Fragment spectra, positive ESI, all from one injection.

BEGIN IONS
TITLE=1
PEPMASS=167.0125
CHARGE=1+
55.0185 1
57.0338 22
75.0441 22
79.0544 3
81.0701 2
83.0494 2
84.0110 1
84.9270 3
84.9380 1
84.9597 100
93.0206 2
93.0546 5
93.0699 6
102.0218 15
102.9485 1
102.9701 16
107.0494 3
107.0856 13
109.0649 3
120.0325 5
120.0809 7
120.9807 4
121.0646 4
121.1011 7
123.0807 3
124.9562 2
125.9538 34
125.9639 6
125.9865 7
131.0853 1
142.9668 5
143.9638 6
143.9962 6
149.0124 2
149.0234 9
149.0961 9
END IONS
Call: Likely inorganic or metal-containing ion. A better scan would help confirm this. tR 185 s.

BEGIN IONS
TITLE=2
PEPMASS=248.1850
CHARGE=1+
56.0498 1
60.0447 100 C2H6NO+
67.0544 6 C5H7+
70.0652 6 C4H8N+
71.0492 1
81.0698 14 C6H9+
83.0856 1
84.0444 1
86.0965 6 C5H12N+
87.0996 4
93.0697 7 C7H9+
95.0855 7 C7H11+
107.0857 1
111.0804 1
121.1009 1
133.1011 3
135.1166 8 C10H15+
146.1176 1
149.0122 2
149.1327 11 C11H17+ (loss of CH9NO4)
159.1034 1
159.1166 8 C12H15+ (loss of H11NO4)
168.1383 3
177.1274 7 C12H17O+ (loss of H9NO3)
182.1541 14 C11H20NO+ (loss of CH6O3)
184.9889 1
186.1487 9 C10H20NO2+ (loss of C2H6O2)
194.1538 26 C12H20NO+ (loss of 3 H2O)
195.1378 7 C12H19O2+ (loss of 2 H2O + NH3)
200.1643 7 C11H22NO2+ (loss of CH4O2)
201.1492 1
212.1643 31 C12H22NO2+ (loss of 2 H2O)
213.1476 1
230.1749 73 C12H24NO3+ (loss of H2O)
248.1857 26 precursor
END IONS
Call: Tentatively the lipid SPB 12:1;O4 (C12H25NO4, [M+H]+). tR 186 s.

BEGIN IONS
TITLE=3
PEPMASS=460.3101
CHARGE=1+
70.0653 7
72.0808 7
86.0962 23
87.0440 3
89.0597 100 C4H9O2+
120.0813 7
129.1021 8
133.0859 68 C6H13O3+
152.0838 3
177.1123 16 C8H17O4+
END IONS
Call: Ion formula probably C20H46NO10+. Likely class: Organooxygen compounds. tR 188 s.

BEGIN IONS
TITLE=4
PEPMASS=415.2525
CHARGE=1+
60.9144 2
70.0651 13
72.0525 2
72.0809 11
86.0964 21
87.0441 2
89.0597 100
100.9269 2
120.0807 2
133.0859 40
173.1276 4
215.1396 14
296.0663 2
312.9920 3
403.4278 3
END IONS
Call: Low-mass fragments fit 133.0859 C6H13O3+, 89.0597 C4H9O2+, 86.0964 C5H12N+, 72.0809 C4H10N+, 70.0651 C4H8N+. Commonly read as 133.0859 (polyethylene glycol unit), 89.0597 (polyethylene glycol unit), 86.0964 (leucine or isoleucine immonium), though other structures fit. Formula: undetermined. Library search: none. tR 188 s.

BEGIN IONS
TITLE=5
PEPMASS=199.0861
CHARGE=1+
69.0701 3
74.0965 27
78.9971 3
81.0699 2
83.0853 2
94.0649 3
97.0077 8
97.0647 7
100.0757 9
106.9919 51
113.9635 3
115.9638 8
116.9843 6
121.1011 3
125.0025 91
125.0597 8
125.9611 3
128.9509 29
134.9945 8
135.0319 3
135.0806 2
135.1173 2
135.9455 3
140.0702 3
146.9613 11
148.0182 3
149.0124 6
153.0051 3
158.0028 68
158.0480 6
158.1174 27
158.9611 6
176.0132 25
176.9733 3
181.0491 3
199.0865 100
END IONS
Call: Low-mass fragments fit 97.0647 C6H9O+, 74.0965 C4H12N+. Formula: undetermined. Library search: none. tR 189 s.

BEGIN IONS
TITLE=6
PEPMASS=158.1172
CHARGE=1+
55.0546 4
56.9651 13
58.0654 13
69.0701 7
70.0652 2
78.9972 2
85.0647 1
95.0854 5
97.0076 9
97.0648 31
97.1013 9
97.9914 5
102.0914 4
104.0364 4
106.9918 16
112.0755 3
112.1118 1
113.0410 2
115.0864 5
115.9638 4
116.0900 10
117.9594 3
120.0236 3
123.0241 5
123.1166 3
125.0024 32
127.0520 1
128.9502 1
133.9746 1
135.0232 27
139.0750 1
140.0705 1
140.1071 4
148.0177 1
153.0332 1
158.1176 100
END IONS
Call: Composition C8H16NO2+; not identified further. A better scan would help confirm this. tR 189 s.

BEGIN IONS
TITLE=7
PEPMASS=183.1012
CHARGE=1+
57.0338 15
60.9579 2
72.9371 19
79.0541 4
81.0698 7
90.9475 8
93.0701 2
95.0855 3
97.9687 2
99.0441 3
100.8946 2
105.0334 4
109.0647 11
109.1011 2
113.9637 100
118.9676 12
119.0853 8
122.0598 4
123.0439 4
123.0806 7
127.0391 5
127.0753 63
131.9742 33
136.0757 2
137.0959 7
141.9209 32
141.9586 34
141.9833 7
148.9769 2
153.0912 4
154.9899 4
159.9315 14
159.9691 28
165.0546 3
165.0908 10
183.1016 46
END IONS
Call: Composition C10H15O3+; not identified further. A better scan would help confirm this. Much of the strong signal is not assigned to this ion. tR 191 s.

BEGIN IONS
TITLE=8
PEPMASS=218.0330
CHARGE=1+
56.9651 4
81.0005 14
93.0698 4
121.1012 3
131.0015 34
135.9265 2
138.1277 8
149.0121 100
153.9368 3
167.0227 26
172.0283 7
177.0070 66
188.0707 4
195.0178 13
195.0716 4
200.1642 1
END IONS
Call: Likely metal adduct ion. tR 192 s.

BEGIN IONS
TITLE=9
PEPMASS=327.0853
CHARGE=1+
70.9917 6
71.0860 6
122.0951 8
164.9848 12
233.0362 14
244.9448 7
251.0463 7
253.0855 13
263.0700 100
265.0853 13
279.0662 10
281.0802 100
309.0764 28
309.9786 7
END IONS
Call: Mass differences fit H2O to 309.0764, CH2O2 to 281.0802, CH2O2 + H2O to 263.0700, C2H2O3 to 253.0855. Low-mass fragments fit 71.0860 C5H11+. Ranked ion formulas (unconfirmed): C15H17N2NaO3P+ (86% of fragment height). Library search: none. tR 192 s.

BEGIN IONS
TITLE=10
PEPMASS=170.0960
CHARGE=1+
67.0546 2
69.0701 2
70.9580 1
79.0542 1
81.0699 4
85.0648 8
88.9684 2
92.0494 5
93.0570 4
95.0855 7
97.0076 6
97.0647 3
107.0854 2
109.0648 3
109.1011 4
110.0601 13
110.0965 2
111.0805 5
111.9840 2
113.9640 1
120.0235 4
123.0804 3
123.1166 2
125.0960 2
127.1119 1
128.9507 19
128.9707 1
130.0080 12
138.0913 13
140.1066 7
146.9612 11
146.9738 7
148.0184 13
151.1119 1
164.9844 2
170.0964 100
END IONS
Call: Ion formula probably C12H12N+. A better scan would help confirm this. tR 193 s.

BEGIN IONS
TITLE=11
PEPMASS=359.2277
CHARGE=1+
69.0703 1
70.0650 1
72.0808 2
86.0964 61 C5H12N+
87.0555 2
115.0508 1
120.0813 1
126.0913 1
132.1018 5 C6H14NO2+
141.1022 7 C7H13N2O+
155.1178 18 C8H15N2O+
183.1127 28 C9H15N2O2+
200.1391 100 C9H18N3O2+
228.1339 6 C10H18N3O3+
228.1554 1
245.1871 1
255.1694 5 C13H23N2O3+
275.9466 1
279.1695 4 C15H23N2O3+ (loss of CH8N2O2)
325.1759 5
END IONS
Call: Tentatively Asn-Leu-Ile, CCC(C)C(NC(=O)C(CC(C)C)NC(=O)C(N)CC(N)=O)C(=O)O or a related isomer (C16H30N4O5, [M+H]+). Likely class: Polypeptides. tR 193 s.

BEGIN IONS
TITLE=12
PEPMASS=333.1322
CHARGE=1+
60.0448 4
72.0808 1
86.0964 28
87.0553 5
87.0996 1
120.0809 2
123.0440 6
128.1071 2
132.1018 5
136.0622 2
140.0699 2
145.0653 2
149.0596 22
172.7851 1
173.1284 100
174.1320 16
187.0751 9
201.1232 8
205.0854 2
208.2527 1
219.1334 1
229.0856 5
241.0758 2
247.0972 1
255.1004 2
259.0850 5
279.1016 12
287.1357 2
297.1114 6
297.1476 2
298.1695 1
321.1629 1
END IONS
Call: Mass differences fit 3 H2O to 279.1016. Low-mass fragments fit 173.1284 C8H17N2O2+, 123.0440 C7H7O2+, 86.0964 C5H12N+. Commonly read as 86.0964 (leucine or isoleucine immonium), though other structures fit. Formula: undetermined. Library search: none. tR 194 s.

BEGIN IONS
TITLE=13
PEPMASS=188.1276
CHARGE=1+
69.0700 5 C5H9+
72.9372 4
74.0601 7 C3H8NO+
79.0544 1
81.0696 1
83.0855 4 C6H11+
85.0649 1
88.0216 2
90.9477 5
95.0855 5 C7H11+ (loss of C2H7NO3)
96.0446 3
96.0806 4
110.0600 9 C6H8NO+ (loss of C3H10O2)
110.0964 35 C7H12N+ (loss of C2H6O3)
113.9636 21
114.0914 3
116.9633 15
123.1166 1
124.1122 2
131.9740 6
134.9740 9
138.0913 100 C8H12NO+ (loss of CH6O2)
140.1072 12 C8H14NO+ (loss of CH4O2)
141.0910 1
142.1231 1
144.9579 1
146.0601 3
146.9739 6
149.0118 2
156.1020 46 C8H14NO2+ (loss of CH4O)
157.9901 4
164.9845 97
165.9864 4
170.1175 64 C9H16NO2+ (loss of H2O)
170.1553 1
188.1282 3 precursor
END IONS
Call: Likely formula C9H17NO3 ([M+H]+, ion C9H18NO3+). tR 194 s.

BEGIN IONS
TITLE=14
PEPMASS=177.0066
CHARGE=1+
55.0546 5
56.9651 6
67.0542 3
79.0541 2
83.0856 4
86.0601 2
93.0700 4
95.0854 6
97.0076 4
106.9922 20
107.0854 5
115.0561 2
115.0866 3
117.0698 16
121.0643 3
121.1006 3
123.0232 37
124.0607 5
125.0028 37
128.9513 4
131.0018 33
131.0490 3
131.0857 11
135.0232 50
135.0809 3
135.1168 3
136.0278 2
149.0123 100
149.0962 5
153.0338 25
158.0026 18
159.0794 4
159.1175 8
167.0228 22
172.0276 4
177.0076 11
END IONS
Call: Likely calcium adduct ion: CaC5H8NO2Na+. tR 195 s.

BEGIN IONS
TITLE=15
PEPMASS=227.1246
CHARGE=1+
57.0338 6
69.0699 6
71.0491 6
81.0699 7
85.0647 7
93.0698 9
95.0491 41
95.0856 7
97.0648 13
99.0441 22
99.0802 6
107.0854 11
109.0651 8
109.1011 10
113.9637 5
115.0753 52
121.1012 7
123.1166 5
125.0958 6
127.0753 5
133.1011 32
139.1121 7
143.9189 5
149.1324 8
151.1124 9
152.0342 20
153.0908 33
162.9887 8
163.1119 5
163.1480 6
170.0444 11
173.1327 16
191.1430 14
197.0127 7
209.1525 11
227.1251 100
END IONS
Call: Low-mass fragments fit 115.0753 C6H11O2+, 99.0802 C6H11O+, 85.0647 C5H9O+, 71.0491 C4H7O+, 69.0699 C5H9+, 57.0338 C3H5O+. Formula: undetermined. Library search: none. tR 196 s.

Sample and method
Organism: Pan troglodytes
MS platform: Q Exactive
Method: LC-MS/MS, Q Exactive, DDA
Material: feces
Extract: 50% methanol
Study: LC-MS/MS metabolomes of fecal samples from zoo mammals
